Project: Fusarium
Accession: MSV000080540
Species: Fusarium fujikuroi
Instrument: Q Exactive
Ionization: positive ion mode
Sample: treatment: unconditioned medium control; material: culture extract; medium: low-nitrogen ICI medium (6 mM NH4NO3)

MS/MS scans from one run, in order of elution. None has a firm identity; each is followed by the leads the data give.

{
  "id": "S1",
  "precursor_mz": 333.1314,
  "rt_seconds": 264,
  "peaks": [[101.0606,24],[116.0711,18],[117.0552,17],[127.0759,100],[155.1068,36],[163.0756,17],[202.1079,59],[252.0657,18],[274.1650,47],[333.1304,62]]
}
Small ions: 117.0552 C5H9O3+, 116.0711 C5H10NO2+, 101.0606 C5H9O2+. Formula: undetermined. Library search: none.

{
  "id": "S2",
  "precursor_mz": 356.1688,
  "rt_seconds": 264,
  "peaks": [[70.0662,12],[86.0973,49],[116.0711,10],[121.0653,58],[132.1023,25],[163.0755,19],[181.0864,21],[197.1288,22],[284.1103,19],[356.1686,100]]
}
Small ions: 116.0711 C5H10NO2+, 86.0973 C5H12N+, 70.0662 C4H8N+. Formula: undetermined. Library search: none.

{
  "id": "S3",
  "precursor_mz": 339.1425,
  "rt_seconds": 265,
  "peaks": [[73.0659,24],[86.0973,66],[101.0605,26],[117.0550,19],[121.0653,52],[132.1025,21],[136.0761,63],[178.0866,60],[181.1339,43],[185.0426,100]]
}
Small ions: 132.1025 C6H14NO2+, 117.0550 C5H9O3+, 101.0605 C5H9O2+, 86.0973 C5H12N+, 73.0659 C4H9O+. Formula: undetermined. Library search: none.

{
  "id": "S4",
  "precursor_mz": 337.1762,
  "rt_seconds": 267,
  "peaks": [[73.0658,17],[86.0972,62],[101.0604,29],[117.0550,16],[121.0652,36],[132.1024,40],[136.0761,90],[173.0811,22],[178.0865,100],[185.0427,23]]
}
Small ions: 117.0550 C5H9O3+, 101.0604 C5H9O2+, 86.0972 C5H12N+, 73.0658 C4H9O+. Candidate ion formulas, none certain: C17H25N2O5+ (82% of fragment height). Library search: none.

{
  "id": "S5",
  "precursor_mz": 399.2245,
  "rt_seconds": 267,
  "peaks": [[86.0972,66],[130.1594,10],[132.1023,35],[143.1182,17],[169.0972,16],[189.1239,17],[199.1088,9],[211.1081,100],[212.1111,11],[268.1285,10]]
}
Small ions: 130.1594 C8H20N+, 86.0972 C5H12N+. Candidate ion formulas, none certain: C18H31N4O6+ (93% of fragment height). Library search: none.

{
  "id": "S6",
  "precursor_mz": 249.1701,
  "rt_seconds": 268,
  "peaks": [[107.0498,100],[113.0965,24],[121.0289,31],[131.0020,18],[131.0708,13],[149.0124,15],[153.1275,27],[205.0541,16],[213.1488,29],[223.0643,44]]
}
Precursor loses 2 H2O to 213.1488. Formula: undetermined. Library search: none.

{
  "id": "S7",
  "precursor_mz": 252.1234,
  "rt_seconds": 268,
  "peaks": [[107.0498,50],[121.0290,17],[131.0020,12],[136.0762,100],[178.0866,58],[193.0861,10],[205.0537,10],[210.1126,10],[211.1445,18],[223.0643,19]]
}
Small ions: 107.0498 C7H7O+. Candidate ion formulas, none certain: C13H18NO4+ (63% of fragment height). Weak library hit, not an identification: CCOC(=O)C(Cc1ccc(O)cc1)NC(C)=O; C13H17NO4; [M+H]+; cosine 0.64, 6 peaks.

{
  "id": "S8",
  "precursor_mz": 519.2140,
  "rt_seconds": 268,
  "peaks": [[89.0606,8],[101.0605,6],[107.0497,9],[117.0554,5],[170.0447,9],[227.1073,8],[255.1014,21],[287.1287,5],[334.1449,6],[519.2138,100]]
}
Ion formula probably C29H31N2O7+.
Chance of each structure for C29H30N2O7 [M+H]+: Cc1oc2c(C)c3oc(=O)c(CC(=O)NC(C)C(=O)NC(Cc4ccccc4)C(=O)O)c(C)c3cc2c1C: 37%; none of these: 63%
Peak assignments: 519.2138: C29H31N2O7+ precursor; 334.1449: C21H20NO3+; 287.1287: C17H19O4+; 255.1014: C16H15O3+; 227.1073: C15H15O2+; 170.0447: C7H8NO4+; 117.0554: C5H9O3+; 107.0497: C7H7O+; 101.0605: C5H9O2+

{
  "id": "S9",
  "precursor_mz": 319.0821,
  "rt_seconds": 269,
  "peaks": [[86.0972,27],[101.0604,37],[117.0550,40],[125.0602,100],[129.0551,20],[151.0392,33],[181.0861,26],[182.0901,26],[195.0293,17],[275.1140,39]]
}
Small ions: 117.0550 C5H9O3+, 101.0604 C5H9O2+, 86.0972 C5H12N+. Formula: undetermined. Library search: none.

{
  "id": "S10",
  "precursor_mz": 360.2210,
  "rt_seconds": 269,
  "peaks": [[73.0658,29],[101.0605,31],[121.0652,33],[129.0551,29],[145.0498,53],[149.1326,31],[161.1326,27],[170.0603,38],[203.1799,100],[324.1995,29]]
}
Likely formula C18H33NO4S ([M+H]+, ion C18H34NO4S+).
Peak assignments: 324.1995: C18H30NO2S+ loss of 2 H2O; 203.1799: C15H23+; 161.1326: C12H17+; 149.1326: C11H17+; 145.0498: C6H9O4+; 129.0551: C6H9O3+; 121.0652: C8H9O+; 101.0605: C5H9O2+; 73.0658: C4H9O+

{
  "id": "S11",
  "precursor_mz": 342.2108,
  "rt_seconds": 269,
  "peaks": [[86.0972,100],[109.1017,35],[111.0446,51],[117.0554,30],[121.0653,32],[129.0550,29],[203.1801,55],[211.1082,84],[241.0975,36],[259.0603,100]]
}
Ion formula probably C18H32NO3S+. This scan alone may not settle the call.
Peak assignments: 203.1801: C15H23+; 129.0550: C6H9O3+; 121.0653: C8H9O+; 117.0554: C5H9O3+; 111.0446: C6H7O2+; 109.1017: C8H13+; 86.0972: C5H12N+

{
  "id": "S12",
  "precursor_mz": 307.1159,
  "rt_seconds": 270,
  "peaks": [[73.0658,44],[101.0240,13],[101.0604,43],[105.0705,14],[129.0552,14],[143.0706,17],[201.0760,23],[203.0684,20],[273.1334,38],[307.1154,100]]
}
Small ions: 105.0705 C8H9+, 101.0604 C5H9O2+, 101.0240 C4H5O3+, 73.0658 C4H9O+. Formula: undetermined. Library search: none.

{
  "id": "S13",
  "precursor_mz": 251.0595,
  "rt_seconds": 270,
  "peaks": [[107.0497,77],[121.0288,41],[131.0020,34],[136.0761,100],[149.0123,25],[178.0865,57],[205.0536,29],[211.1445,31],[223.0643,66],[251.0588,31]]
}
Precursor loses CO to 223.0643. Candidate ion formulas, none certain: C10H11N4O2S+ (65% of fragment height); C12H12ClN2O2+ (78% of fragment height). Top candidate: [M+H]+ of C10H10N4O2S. If C10H11N4O2S+: fragments: 223.0643 C9H11N4OS+, 136.0761 C8H10NO+, 121.0288 C7H5O2+, 107.0497 C7H7O+. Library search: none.

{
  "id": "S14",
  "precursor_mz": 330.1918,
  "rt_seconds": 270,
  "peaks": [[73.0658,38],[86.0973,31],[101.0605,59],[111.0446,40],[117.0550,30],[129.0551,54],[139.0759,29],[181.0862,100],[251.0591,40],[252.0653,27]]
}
Small ions: 117.0550 C5H9O3+, 111.0446 C6H7O2+, 101.0605 C5H9O2+, 86.0973 C5H12N+, 73.0658 C4H9O+. Candidate ion formulas, none certain: C16H28NO6+ (81% of fragment height). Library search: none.

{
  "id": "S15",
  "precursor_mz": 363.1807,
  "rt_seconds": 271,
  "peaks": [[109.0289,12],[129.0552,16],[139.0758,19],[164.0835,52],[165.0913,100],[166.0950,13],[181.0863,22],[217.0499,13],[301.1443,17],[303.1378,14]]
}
Formula: undetermined. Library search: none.

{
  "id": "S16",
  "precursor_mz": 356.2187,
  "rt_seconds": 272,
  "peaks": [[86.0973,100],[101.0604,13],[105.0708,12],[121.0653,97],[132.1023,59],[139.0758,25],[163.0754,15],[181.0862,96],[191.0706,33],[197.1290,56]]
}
Ion formula probably C17H30N3O5+. This scan alone may not settle the call.
Peak assignments: 197.1290: C10H17N2O2+; 191.0706: C11H11O3+; 181.0862: C10H13O3+; 163.0754: C10H11O2+; 139.0758: C8H11O2+; 132.1023: C6H14NO2+; 121.0653: C8H9O+; 105.0708: C8H9+; 101.0604: C5H9O2+; 86.0973: C5H12N+

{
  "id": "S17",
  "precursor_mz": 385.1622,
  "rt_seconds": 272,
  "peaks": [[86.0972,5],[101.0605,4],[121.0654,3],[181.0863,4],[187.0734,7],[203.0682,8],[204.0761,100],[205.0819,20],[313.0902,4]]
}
Ion formula probably C20H26NaO6+.
Peak assignments: 204.0761: C10H13NaO3+•; 203.0682: C10H12NaO3+; 187.0734: C10H12NaO2+

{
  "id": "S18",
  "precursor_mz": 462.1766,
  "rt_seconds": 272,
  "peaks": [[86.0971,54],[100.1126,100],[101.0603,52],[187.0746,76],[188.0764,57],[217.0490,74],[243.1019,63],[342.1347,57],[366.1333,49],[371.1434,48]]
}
Small ions: 101.0603 C5H9O2+, 100.1126 C6H14N+, 86.0971 C5H12N+. Formula: undetermined. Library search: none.

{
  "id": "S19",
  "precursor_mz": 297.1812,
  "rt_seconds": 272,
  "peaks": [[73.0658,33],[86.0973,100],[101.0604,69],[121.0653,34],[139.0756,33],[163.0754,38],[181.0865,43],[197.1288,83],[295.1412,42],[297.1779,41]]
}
Candidate ion formulas, none certain: C15H25N2O4+ (94% of fragment height). Top candidate: [M+H]+ of C15H24N2O4. If C15H25N2O4+: peaks explained: 197.1288 C10H17N2O2+, 181.0865 C10H13O3+, 163.0754 C10H11O2+, 139.0756 C8H11O2+, 121.0653 C8H9O+, 101.0604 C5H9O2+, 86.0973 C5H12N+, 73.0658 C4H9O+. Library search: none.

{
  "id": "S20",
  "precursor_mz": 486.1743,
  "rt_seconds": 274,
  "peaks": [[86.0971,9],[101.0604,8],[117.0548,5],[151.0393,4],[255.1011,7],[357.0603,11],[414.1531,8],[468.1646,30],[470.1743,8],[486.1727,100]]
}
Precursor loses H2O to 468.1646. Candidate ion formulas, none certain: C18H33NO12P+ (94% of fragment height); C23H29NNaO9+ (94% of fragment height). Top candidate: [M+H]+ of C18H32NO12P. If C18H33NO12P+: fragment formulas: 468.1646 C18H31NO11P+, 414.1531 C15H29NO10P+, 357.0603 C11H18O11P+, 151.0393 C8H7O3+, 117.0548 C5H9O3+, 101.0604 C5H9O2+, 86.0971 C5H12N+. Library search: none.

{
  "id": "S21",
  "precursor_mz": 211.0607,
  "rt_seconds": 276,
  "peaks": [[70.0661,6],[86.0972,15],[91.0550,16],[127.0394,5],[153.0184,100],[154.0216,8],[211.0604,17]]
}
Small ions: 91.0550 C7H7+. Formula: undetermined. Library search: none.

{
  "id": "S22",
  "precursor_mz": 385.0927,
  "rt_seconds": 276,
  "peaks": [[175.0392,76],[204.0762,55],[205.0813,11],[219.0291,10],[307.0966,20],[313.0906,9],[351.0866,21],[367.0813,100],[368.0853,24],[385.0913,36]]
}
Formula: undetermined. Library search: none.

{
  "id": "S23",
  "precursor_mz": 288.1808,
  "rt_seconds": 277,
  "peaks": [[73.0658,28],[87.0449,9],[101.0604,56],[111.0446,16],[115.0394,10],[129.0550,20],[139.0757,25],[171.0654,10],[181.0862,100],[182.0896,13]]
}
Small ions: 115.0394 C5H7O3+, 101.0604 C5H9O2+, 87.0449 C4H7O2+, 73.0658 C4H9O+. Candidate ion formulas, none certain: C14H26NO5+ (72% of fragment height). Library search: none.

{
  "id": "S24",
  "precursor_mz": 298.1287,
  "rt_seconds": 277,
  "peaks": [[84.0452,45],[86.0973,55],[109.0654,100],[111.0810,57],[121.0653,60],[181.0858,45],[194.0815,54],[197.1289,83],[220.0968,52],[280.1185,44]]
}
Likely formula C14H19NO6 ([M+H]+, ion C14H20NO6+).
Peak assignments: 280.1185: C14H18NO5+ loss of H2O; 220.0968: C12H14NO3+ loss of C2H6O3; 194.0815: C10H12NO3+; 181.0858: C10H13O3+; 121.0653: C8H9O+; 111.0810: C7H11O+; 109.0654: C7H9O+; 86.0973: C5H12N+; 84.0452: C4H6NO+

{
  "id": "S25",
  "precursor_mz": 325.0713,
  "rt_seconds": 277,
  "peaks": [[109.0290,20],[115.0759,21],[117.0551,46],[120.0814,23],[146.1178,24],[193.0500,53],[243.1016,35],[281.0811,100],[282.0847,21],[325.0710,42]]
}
Small ions: 120.0814 C8H10N+, 117.0551 C5H9O3+, 115.0759 C6H11O2+, 109.0290 C6H5O2+. Formula: undetermined. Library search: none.

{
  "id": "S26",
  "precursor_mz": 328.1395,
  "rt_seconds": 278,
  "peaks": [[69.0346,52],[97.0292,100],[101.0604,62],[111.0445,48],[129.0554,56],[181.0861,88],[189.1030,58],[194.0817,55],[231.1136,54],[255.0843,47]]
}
Ion formula probably C15H22NO7+.
Peak assignments: 194.0817: C10H12NO3+; 181.0861: C10H13O3+; 129.0554: C6H9O3+; 111.0445: C6H7O2+; 101.0604: C5H9O2+; 97.0292: C5H5O2+; 69.0346: C4H5O+

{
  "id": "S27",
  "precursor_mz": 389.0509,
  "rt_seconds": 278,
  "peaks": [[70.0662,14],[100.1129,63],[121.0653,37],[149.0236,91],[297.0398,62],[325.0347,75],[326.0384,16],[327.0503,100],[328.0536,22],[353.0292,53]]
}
Precursor loses CH2O2 + H2O to 325.0347. Small ions: 100.1129 C6H14N+, 70.0662 C4H8N+. Candidate ion formulas, none certain: C12H14N4O9P+ (97% of fragment height). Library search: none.

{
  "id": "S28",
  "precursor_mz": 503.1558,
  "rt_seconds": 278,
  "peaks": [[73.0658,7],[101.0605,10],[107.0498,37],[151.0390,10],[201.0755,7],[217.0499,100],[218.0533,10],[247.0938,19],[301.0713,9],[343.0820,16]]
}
Small ions: 107.0498 C7H7O+, 101.0605 C5H9O2+, 73.0658 C4H9O+. Formula: undetermined. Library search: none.

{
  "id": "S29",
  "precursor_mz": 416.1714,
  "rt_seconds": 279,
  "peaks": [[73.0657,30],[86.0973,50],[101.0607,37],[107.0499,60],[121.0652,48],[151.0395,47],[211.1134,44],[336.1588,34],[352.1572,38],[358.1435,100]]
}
Ion formula probably C22H26NO7+.
Chance of each structure for C22H25NO7 [M+H]+: CCC(C)C(NC(=O)COc1ccc(C(=O)COc2ccccc2)c(O)c1)C(=O)O: 14%; CC(C)CC(NC(=O)COc1ccc(C(=O)COc2ccccc2)c(O)c1)C(=O)O: 3%; none of these: 83%
Peak assignments: 358.1435: C20H22O6+•; 352.1572: C21H22NO4+ loss of CH2O2 + H2O; 336.1588: C21H22NO3+ loss of CH4O4; 211.1134: C15H15O+; 151.0395: C8H7O3+; 121.0652: C8H9O+; 107.0499: C7H7O+; 101.0607: C5H9O2+; 86.0973: C5H12N+; 73.0657: C4H9O+

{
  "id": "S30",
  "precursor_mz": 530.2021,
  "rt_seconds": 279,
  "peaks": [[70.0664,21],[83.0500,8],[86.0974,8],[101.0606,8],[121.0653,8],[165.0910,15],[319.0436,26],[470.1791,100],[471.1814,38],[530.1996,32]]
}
Small ions: 101.0606 C5H9O2+, 86.0974 C5H12N+, 83.0500 C5H7O+. Formula: undetermined. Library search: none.

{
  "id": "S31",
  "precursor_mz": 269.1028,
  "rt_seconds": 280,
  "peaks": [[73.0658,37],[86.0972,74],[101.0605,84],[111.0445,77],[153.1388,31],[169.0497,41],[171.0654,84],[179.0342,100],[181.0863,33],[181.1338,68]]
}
Small ions: 101.0605 C5H9O2+, 86.0972 C5H12N+, 73.0658 C4H9O+. Formula: undetermined. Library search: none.

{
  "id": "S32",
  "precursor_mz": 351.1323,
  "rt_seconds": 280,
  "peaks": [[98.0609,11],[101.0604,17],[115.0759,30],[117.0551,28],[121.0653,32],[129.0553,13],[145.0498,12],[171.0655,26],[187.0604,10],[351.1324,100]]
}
Small ions: 129.0553 C6H9O3+, 117.0551 C5H9O3+, 101.0604 C5H9O2+, 98.0609 C5H8NO+. Formula: undetermined. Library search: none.

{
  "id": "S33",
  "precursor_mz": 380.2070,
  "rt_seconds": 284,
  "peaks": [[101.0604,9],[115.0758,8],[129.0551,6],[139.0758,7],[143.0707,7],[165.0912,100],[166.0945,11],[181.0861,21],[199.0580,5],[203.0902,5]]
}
Likely formula C20H26O6 ([M+NH4]+, ion C20H30NO6+).
Peak assignments: 181.0861: C10H13O3+; 165.0912: C10H13O2+; 143.0707: C7H11O3+; 139.0758: C8H11O2+; 129.0551: C6H9O3+; 115.0758: C6H11O2+; 101.0604: C5H9O2+

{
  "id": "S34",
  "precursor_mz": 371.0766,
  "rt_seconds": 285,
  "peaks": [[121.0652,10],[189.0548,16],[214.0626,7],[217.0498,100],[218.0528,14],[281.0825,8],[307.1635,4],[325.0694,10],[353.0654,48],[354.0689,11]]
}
Formula: undetermined. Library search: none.
